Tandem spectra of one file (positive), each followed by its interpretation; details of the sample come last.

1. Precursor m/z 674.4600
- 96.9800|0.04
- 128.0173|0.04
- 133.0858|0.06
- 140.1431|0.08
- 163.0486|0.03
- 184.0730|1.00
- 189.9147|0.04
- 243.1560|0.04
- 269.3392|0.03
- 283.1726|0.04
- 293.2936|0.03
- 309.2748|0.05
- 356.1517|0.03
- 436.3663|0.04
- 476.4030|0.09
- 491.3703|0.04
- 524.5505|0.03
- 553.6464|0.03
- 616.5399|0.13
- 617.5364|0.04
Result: By mass alone: 140.1431 C9H18N+, 133.0858 C6H13O3+. RT 1427 s.

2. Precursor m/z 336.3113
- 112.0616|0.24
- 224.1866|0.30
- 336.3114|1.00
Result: [M+H]+ of C19H37N5; best candidate, uncertain: CC(C)(C)CC(C)(C)Nc1ncnc(NC(C)(C)CC(C)(C)C)n1. Likely class: Triazines. RT 1441 s.
Structure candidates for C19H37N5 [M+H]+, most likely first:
CC(C)(C)CC(C)(C)Nc1ncnc(NC(C)(C)CC(C)(C)C)n1 51%
2-N,4-N-bis(2-ethylhexyl)-1,3,5-triazine-2,4-diamine, CCCCC(CC)CNc1ncnc(NCC(CC)CCCC)n1 6%
CCC(C)(C)C(C)(C)Nc1ncnc(NC(C)(C)C(C)(C)CC)n1 3%
none of these 40%

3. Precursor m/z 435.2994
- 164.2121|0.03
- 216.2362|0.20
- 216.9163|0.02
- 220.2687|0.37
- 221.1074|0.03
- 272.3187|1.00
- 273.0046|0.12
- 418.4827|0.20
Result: Ion formula C28H39N2O2+; adduct and structure open. This scan alone may not settle the call. Much of the strong signal is not assigned to this ion. RT 1444 s.

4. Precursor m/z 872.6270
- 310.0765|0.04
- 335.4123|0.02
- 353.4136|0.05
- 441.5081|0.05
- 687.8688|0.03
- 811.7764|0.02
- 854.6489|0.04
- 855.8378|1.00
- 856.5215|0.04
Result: Ion formula C44H90NO15+; adduct and structure open. This scan alone may not settle the call. Much of the strong signal is not assigned to this ion. RT 1445 s.

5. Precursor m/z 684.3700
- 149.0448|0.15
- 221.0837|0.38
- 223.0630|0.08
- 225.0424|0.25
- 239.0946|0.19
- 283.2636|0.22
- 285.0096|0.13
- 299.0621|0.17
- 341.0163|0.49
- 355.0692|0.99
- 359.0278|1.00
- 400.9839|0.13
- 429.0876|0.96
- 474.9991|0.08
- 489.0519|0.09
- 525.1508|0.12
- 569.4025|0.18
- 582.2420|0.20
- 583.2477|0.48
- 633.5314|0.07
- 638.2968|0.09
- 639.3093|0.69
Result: Likely siloxane background ion. RT 1451 s.

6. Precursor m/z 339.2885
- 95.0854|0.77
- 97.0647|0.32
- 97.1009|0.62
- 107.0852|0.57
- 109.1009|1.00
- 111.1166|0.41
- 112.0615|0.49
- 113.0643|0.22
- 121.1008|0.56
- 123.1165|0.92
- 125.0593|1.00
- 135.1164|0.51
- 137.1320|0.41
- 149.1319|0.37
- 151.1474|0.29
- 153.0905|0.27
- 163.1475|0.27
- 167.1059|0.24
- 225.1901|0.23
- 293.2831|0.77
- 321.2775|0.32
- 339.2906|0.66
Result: Losses from the precursor: H2O to 321.2775, CH2O2 to 293.2831. Ion C21H39O3+, likely [M+H]+ of C21H38O3; structure open. RT 1453 s.

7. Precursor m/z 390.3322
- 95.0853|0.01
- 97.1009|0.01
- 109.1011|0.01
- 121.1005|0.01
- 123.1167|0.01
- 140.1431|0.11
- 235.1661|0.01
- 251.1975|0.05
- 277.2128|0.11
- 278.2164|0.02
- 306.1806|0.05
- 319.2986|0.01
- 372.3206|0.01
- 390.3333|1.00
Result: By mass alone: 140.1431 C9H18N+, 123.1167 C9H15+, 109.1011 C8H13+, 97.1009 C7H13+, 95.0853 C7H11+. RT 1453 s.

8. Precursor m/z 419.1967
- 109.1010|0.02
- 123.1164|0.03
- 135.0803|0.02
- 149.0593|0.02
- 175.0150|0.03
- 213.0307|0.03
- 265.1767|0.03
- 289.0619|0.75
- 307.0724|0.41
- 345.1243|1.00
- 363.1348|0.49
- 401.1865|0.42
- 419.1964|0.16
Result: Losses from the precursor: H2O to 401.1865, C4H8 to 363.1348. Ion formula probably C23H32O5P+. RT 1457 s.

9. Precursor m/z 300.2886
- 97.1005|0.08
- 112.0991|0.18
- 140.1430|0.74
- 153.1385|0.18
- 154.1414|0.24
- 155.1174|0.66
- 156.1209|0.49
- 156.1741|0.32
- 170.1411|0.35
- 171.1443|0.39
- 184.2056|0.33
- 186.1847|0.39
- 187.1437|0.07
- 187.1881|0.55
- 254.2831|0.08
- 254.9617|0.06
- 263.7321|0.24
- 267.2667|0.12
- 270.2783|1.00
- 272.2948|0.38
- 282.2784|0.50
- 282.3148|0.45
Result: Losses from the precursor: H2O to 282.2784, CO to 272.2948, CH2O to 270.2783. Ion C18H38NO2+, likely [M+H]+ of C18H37NO2; structure open. RT 1458 s.

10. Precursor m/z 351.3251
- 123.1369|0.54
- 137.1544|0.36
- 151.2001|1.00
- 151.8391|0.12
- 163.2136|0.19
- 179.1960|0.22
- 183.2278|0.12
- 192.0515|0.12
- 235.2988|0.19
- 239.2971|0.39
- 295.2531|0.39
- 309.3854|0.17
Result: Ion formula C23H43O2+; adduct and structure open. This scan alone may not settle the call. Much of the strong signal is not assigned to this ion. RT 1466 s.

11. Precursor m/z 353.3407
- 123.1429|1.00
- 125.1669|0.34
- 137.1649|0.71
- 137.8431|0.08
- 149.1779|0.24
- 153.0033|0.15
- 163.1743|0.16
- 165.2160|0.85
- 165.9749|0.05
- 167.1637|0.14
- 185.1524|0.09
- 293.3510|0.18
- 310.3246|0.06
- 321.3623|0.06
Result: Ion formula C23H45O2+; adduct and structure open. This scan alone may not settle the call. Much of the strong signal is not assigned to this ion. RT 1473 s.

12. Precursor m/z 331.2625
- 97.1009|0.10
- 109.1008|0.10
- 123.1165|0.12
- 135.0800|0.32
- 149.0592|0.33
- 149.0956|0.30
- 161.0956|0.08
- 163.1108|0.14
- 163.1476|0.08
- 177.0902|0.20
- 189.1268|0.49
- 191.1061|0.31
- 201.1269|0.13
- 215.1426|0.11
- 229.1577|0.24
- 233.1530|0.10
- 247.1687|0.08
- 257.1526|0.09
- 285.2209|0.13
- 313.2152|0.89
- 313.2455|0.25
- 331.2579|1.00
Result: Losses from the precursor: C2H6O to 285.2209. By mass alone: 163.1476 C12H19+, 123.1165 C9H15+, 109.1008 C8H13+, 97.1009 C7H13+. RT 1473 s.

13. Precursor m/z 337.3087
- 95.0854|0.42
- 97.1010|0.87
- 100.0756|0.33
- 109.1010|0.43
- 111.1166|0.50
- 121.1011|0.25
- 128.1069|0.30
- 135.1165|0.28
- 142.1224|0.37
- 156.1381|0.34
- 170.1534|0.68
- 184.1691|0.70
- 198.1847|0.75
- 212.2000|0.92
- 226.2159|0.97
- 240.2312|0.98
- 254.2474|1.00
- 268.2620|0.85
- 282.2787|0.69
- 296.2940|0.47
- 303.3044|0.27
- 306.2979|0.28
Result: Ion formula probably C22H41O2+. This ion alone may not settle the call. Much of the strong signal is not assigned to this ion. RT 1478 s.

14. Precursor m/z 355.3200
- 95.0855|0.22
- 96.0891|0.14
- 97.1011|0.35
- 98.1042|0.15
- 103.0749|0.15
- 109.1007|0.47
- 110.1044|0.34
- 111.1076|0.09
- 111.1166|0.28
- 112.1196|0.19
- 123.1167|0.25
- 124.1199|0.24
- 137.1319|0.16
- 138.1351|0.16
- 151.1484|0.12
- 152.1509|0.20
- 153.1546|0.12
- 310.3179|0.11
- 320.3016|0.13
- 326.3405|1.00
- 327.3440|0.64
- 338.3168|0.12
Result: Ion formula probably C22H43O3+. This scan alone may not settle the call. RT 1487 s.

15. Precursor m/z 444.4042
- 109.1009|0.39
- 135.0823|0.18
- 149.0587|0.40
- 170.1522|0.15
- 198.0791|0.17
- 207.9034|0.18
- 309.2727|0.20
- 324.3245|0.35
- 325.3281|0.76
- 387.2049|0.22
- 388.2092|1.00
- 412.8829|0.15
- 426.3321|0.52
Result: Ion formula probably C26H54NO4+. This scan alone may not settle the call. RT 1492 s.

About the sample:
Sample origin: Homo sapiens
Instrument: LTQ Orbitrap Velos
Study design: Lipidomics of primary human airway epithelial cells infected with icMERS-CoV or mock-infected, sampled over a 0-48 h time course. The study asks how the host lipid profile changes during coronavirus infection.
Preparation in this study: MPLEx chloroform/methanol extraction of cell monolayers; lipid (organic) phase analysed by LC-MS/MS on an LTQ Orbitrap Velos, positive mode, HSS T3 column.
Treatment: mock infection
Time: 12 h
Material: primary human airway epithelial cells
Method: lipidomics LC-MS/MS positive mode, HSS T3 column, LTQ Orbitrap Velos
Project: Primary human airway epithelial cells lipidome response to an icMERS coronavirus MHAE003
